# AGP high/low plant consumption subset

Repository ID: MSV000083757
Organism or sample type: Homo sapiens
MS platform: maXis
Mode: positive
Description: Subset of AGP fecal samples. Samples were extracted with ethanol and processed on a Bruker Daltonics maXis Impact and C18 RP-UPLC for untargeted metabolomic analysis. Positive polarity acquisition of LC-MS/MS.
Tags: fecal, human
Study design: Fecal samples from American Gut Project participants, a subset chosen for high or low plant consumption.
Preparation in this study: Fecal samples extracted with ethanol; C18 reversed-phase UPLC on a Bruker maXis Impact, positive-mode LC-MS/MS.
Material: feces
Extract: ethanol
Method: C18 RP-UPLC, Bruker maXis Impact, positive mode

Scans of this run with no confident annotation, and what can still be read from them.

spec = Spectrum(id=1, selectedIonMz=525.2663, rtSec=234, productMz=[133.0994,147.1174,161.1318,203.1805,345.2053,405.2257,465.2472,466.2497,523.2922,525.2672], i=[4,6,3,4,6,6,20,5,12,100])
Losses from the precursor: C2H4O2 to 465.2472, C6H12O6 to 345.2053. Low-mass fragments fit 161.1318 C12H17+, 147.1174 C11H15+.

spec = Spectrum(id=2, selectedIonMz=484.3840, rtSec=235, productMz=[85.0999,89.0602,98.9848,133.0861,177.1125,313.2729,314.2775,327.2032,467.3596,468.3736], i=[10,45,14,67,16,100,19,68,37,10], ion=["","C4H9O2+","","C6H13O3+","C8H17O4+","","","C14H31O8+ loss of C10H23N","C24H51O8+ loss of NH3",""])
Ion C24H54NO8+, likely [M+NH4]+ of C24H50O8; structure open. Estimated probability 0.74.
Possible structures for C24H50O8 [M+NH4]+ (probability): CCCCCCCCCCOCCOCCOCCOCCOCCOCCOCCO, p=39%; CCCCCCCCCCC(O)COCCOCCOCCOCCOCCOCCO, p=4%; CCCCCC(CCCC)OCCOCCOCCOCCOCCOCCOCCO, p=3%; other, p=54%

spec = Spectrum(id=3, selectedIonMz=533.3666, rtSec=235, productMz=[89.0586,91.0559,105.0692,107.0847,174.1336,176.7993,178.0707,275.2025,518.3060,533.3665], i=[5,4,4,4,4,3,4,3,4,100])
Ion formula probably C26H54NaO9+. Another ion of the same compound would help confirm this.

spec = Spectrum(id=4, selectedIonMz=423.3316, rtSec=236, productMz=[85.1011,89.0601,133.0853,151.0752,177.1133,191.1084,195.1239,207.0872,283.1724,421.2966], i=[22,100,68,28,52,21,11,8,59,7], ion=["C6H13+","C4H9O2+","C6H13O3+","C9H11O2+","C8H17O4+","","","C8H15O6+","",""])
Ion C22H47O7+, likely [M+H]+ of C22H46O7; structure open. This scan alone may not settle the call. Estimated probability 0.75.
Possible structures for C22H46O7 [M+H]+ (probability): CCCCCCCCCCOCCOCCOCCOCCOCCOCCO, p=28%; OCCCCCCCCCCCCOCCOCCOCCOCCOCCO, p=6%; CCCCCCCCCCC(O)COCCOCCOCCOCCOCCO, p=3%; other, p=63%

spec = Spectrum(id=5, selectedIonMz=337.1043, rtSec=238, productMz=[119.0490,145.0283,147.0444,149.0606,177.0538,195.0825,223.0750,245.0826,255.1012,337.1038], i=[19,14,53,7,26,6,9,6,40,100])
No confident match or formula.

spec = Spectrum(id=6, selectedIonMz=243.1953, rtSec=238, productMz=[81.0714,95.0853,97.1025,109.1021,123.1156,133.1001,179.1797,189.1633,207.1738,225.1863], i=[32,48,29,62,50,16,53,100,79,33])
Losses from the precursor: 2 H2O to 207.1738, 3 H2O to 189.1633, CH2O2 + H2O to 179.1797. Tentative formulas, best first: C14H27O3+, score 0.94. The first would be C14H26O3 as [M+H]+. Assuming C14H27O3+: peaks explained: 207.1738 C14H23O+, 189.1633 C14H21+, 179.1797 C13H23+, 109.1021 C8H13+, 95.0853 C7H11+.

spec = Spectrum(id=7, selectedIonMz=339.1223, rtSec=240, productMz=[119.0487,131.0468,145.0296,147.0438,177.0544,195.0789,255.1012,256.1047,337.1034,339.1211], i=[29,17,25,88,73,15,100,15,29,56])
No confident match or formula.

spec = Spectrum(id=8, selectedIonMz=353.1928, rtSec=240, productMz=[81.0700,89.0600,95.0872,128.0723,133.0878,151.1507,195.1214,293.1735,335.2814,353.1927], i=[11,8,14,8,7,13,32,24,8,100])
Ion formula probably C17H30NaO6+. This scan alone may not settle the call.

spec = Spectrum(id=9, selectedIonMz=335.2794, rtSec=242, productMz=[87.0427,89.0608,133.0857,134.0887,150.0681,151.0735,151.0958,177.1126,195.1238,196.1280], i=[9,51,62,11,10,16,25,21,100,11], ion=["","","","","","","C6H15O4+ loss of C12H24O","","C8H19O5+ loss of C10H20",""])
Ion C18H39O5+, likely [M+H]+ of C18H38O5; structure open. This scan alone may not settle the call. Estimated probability 0.89.
Possible structures for C18H38O5 [M+H]+ (probability): 2-[2-[2-(2-decoxyethoxy)ethoxy]ethoxy]ethanol, CCCCCCCCCCOCCOCCOCCOCCO, p=29%; 2-[2-[2-[2-(6-methylnonoxy)ethoxy]ethoxy]ethoxy]ethanol, CCCC(C)CCCCCOCCOCCOCCOCCO, p=4%; 2-[2-[2-[2-(4-methylnonoxy)ethoxy]ethoxy]ethoxy]ethanol, CCCCCC(C)CCCOCCOCCOCCOCCO, p=4%; 2-[2-[2-[2-(3-methylnonoxy)ethoxy]ethoxy]ethoxy]ethanol, CCCCCCC(C)CCOCCOCCOCCOCCO, p=3%; 2-[2-[2-[2-(2-methylnonoxy)ethoxy]ethoxy]ethoxy]ethanol, CCCCCCCC(C)COCCOCCOCCOCCO, p=3%; other, p=57%

spec = Spectrum(id=10, selectedIonMz=262.1802, rtSec=243, productMz=[160.0795,173.0834,188.1050,189.1237,214.1242,229.1457,230.1485,244.1695,245.1745,262.1800], i=[3,10,11,4,17,60,13,94,12,100], ion=["","C11H11NO+•","","","","C15H19NO+•","","C16H22NO+ loss of H2O","","C16H24NO2+ (precursor)"])
Ion formula probably C16H24NO2+. This scan alone may not settle the call. Estimated probability 0.77.

spec = Spectrum(id=11, selectedIonMz=312.1593, rtSec=243, productMz=[112.0763,115.0542,131.0494,141.0697,169.0648,197.0588,199.0760,227.0698,228.0744,312.1589], i=[42,18,23,100,90,14,19,100,15,71], ion=["C6H10NO+","C9H7+ loss of C10H15NO3","C9H7O+ loss of C10H15NO2","C11H9+ loss of C8H13NO3","C12H9O+ loss of C7H13NO2","","C13H11O2+ loss of C6H11NO","C14H11O3+ loss of C5H11N","","C19H22NO3+ (precursor)"])
[M+H]+ of C19H21NO3; best candidate, uncertain: Piperettine, O=C(C=CC=CC=Cc1ccc2c(c1)OCO2)N1CCCCC1. Class: Benzodioxoles. Estimated probability 0.70.
Possible structures for C19H21NO3 [M+H]+ (probability): Piperettine, O=C(C=CC=CC=Cc1ccc2c(c1)OCO2)N1CCCCC1, p=70%; other, p=30%

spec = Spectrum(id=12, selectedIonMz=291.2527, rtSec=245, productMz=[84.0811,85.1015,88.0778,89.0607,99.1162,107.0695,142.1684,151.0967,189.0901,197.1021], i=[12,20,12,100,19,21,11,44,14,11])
Low-mass fragments fit 99.1162 C7H15+, 85.1015 C6H13+, 84.0811 C5H10N+.

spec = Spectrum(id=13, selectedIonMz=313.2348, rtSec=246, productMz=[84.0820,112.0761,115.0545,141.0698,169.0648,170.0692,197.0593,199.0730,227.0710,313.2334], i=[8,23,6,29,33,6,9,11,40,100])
Low-mass fragments fit 112.0761 C6H10NO+.

spec = Spectrum(id=14, selectedIonMz=443.2652, rtSec=247, productMz=[79.0556,91.0545,105.0685,119.0858,133.0996,147.1148,177.1646,203.1791,204.1854,440.3509], i=[15,22,26,16,23,16,15,100,20,15], ion=["","C7H7+","","C9H11+","","","C13H21+","C15H23+","",""])
Ion formula probably C23H39O8+. This scan alone may not settle the call. Estimated probability 0.67.
Possible structures for C23H38O8 [M+H]+ (probability): Cochliobolin E, CC(=O)OCC1C2C(COC3OC(CO)C(O)C(O)C3O)=C(C)C1(C)CCC2C(C)C, p=13%; other, p=87%

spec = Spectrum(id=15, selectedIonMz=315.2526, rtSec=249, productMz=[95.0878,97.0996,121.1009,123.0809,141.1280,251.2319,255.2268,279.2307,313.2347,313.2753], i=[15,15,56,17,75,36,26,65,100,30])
Ion formula probably C18H35O4+. This scan alone may not settle the call.

spec = Spectrum(id=16, selectedIonMz=495.3087, rtSec=250, productMz=[89.0602,98.9852,121.0652,124.0795,133.0859,155.0101,165.0908,173.0208,229.0453,492.9548], i=[27,70,19,15,22,100,29,45,23,18], ion=["C4H9O2+","H4O4P+","C8H9O+","","C6H13O3+","C3H8O5P+","C10H13O2+","C3H10O6P+","",""])
Ion formula probably C24H48O8P+. Estimated probability 0.55.

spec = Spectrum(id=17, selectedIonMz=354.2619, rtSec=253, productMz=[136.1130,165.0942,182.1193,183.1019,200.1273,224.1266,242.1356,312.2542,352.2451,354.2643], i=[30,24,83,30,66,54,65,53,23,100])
Ion formula probably C20H36NO4+. This scan alone may not settle the call.

spec = Spectrum(id=18, selectedIonMz=479.3731, rtSec=256, productMz=[165.0910,205.1198,308.2946,339.2887,340.2924,419.2491,425.3413,443.3537,462.2938,462.3400], i=[71,18,11,100,23,10,34,14,9,11], ion=["C10H13O2+","","","C21H39O3+ loss of C8H12O2","","","C29H45O2+ loss of 3 H2O","C29H47O3+ loss of 2 H2O","",""])
Ion C29H51O5+, likely [M+H]+ of C29H50O5; structure open. Class: Prenol lipids. This scan alone may not settle the call. Estimated probability 0.92.
Possible structures for C29H50O5 [M+H]+ (probability): Cc1c(C)c2c(c(C)c1O)CCC(C)(CCCC(C)CCCC(C)(O)CCC(O)C(C)(C)O)O2, p=26%; Cc1c(C)c2c(c(C)c1O)CCC(C)(CCCC(CO)CCCC(CO)CCCC(C)CO)O2, p=6%; CCC(O)C(O)CCC(C)(O)CCCC(C)CCCC1(C)CCc2c(C)c(O)c(C)c(C)c2O1, p=5%; other, p=63%

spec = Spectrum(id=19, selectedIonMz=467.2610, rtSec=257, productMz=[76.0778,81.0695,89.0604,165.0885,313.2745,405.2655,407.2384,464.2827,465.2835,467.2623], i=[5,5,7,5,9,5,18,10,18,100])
Ion formula probably C23H40NaO8+.

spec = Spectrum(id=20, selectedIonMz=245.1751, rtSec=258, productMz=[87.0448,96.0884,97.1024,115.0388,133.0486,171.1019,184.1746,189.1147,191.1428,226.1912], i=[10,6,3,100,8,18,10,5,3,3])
Tentative formulas, best first: C13H25O4+, score 0.71. The first would be C13H24O4 as [M+H]+. Assuming C13H25O4+: peaks explained: 171.1019 C9H15O3+, 115.0388 C5H7O3+, 87.0448 C4H7O2+.

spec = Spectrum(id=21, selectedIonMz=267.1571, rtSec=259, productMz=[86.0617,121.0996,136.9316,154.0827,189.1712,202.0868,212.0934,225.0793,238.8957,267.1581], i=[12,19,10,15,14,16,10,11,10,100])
Ion formula C13H24NaO4+; adduct and structure open. Another ion of the same compound would help confirm this.

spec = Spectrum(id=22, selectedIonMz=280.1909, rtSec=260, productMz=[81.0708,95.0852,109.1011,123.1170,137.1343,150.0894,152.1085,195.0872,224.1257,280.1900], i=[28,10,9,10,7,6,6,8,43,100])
Ion formula C16H26NO3+; adduct and structure open. This scan alone may not settle the call.

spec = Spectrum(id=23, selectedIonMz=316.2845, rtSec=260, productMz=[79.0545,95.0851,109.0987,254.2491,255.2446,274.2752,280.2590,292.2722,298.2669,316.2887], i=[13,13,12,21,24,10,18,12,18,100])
Losses from the precursor: C2H2O to 274.2752. Low-mass fragments fit 95.0851 C7H11+, 79.0545 C6H7+.

spec = Spectrum(id=24, selectedIonMz=371.2575, rtSec=260, productMz=[81.0704,119.0862,135.1165,149.0955,161.0965,163.1113,175.1126,235.1686,353.2453,371.2570], i=[2,3,3,2,3,2,2,14,4,100], ion=["C6H9+","C9H11+","C10H15+","C10H13O+","C11H13O+","C11H15O+","C12H15O+ loss of C12H20O2","C15H23O2+ loss of C9H12O","","C24H35O3+ (precursor)"])
[M+H]+ of C24H34O3, probably 3-oxochola-4,6-dien-24-oate, CC(CCC(=O)O)C1CCC2C3C=CC4=CC(=O)CCC4(C)C3CCC12C. Class: Steroids and steroid derivatives. Estimated probability 0.86.
Possible structures for C24H34O3 [M+H]+ (probability): 3-oxochola-4,6-dien-24-oate, CC(CCC(=O)O)C1CCC2C3C=CC4=CC(=O)CCC4(C)C3CCC12C, p=86%; C=CCC1CC2=CC(=O)CCC2(C)C2CCC3(C)C(CC(=O)O)CCC3C12, p=3%; other, p=11%

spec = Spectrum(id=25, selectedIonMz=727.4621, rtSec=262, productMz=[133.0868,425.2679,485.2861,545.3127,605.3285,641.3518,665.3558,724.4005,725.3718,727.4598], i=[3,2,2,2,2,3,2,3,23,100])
Low-mass fragments fit 133.0868 C6H13O3+.

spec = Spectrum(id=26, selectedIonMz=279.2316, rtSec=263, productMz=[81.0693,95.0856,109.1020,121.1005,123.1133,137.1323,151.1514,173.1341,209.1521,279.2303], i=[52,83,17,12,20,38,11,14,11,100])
Tentative formulas, best first: C18H31O2+, score 0.93. Assuming C18H31O2+: assigned ions: 137.1323 C10H17+, 121.1005 C9H13+, 109.1020 C8H13+, 95.0856 C7H11+, 81.0693 C6H9+.

spec = Spectrum(id=27, selectedIonMz=272.2578, rtSec=264, productMz=[113.0966,158.1925,212.2364,213.2439,225.2212,230.2481,231.2532,254.2495,270.3151,272.2579], i=[5,10,14,5,5,82,6,10,34,100], ion=["C7H13O+ loss of C9H21NO","","C14H30N+ loss of C2H4O2","","C15H29O+ loss of CH5NO","C14H32NO+ loss of C2H2O","","","","C16H34NO2+ (precursor)"])
Ion formula C16H34NO2+; adduct and structure open. This scan alone may not settle the call. Estimated probability 0.96.

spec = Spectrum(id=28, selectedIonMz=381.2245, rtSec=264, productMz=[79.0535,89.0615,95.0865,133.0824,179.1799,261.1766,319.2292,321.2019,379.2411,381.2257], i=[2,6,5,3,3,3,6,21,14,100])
Ion formula C19H34NaO6+; adduct and structure open. This scan alone may not settle the call.

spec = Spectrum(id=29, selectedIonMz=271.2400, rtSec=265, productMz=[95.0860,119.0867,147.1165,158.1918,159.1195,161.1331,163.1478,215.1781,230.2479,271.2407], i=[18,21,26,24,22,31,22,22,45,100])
Losses from the precursor: C4H8 to 215.1781. Low-mass fragments fit 163.1478 C12H19+, 147.1165 C11H15+, 95.0860 C7H11+.

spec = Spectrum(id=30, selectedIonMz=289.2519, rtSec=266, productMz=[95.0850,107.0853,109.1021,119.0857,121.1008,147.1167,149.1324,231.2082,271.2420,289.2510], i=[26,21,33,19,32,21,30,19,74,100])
Losses from the precursor: H2O to 271.2420. Low-mass fragments fit 149.1324 C11H17+, 147.1167 C11H15+, 121.1008 C9H13+, 119.0857 C9H11+, 107.0853 C8H11+, 95.0850 C7H11+.

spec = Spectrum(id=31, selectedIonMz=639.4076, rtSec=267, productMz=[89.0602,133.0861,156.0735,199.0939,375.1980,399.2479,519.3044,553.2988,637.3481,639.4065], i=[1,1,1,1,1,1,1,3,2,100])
Low-mass fragments fit 133.0861 C6H13O3+, 89.0602 C4H9O2+.

spec = Spectrum(id=32, selectedIonMz=295.2267, rtSec=269, productMz=[81.0709,93.0697,95.0865,99.0806,135.1185,151.1134,179.1431,235.1666,277.2166,278.2192], i=[33,22,23,41,48,19,72,21,100,26], ion=["C6H9+","C7H9+","C7H11+","C6H11O+ loss of C12H20O2","","","C12H19O+ loss of C6H12O2","","C18H29O2+ loss of H2O",""])
Ion formula C18H31O3+; adduct and structure open. This scan alone may not settle the call. Estimated probability 0.97.

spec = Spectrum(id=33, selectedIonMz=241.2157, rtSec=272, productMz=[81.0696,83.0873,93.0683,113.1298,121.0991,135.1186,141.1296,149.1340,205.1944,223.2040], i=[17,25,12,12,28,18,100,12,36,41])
Ion formula probably C15H29O2+. Much of the strong signal is not assigned to this ion.

spec = Spectrum(id=34, selectedIonMz=583.4428, rtSec=273, productMz=[85.1010,89.0603,113.1336,117.0912,133.0859,169.1960,177.1122,213.2207,257.2477,581.3341], i=[17,91,10,10,100,16,44,12,16,12], ion=["C6H13+","C4H9O2+","C8H17+","C6H13O2+","C6H13O3+","C12H25+","C8H17O4+","C14H29O+","C16H33O2+",""])
[M+H]+ of C30H62O10; a weak lead is Polidocanol, CCCCCCCCCCCCOCCOCCOCCOCCOCCOCCOCCOCCOCCO or something close to it. Class: Organooxygen compounds. Estimated probability 0.57.
Possible structures for C30H62O10 [M+H]+ (probability): Polidocanol, CCCCCCCCCCCCOCCOCCOCCOCCOCCOCCOCCOCCOCCO, p=57%; other, p=43%
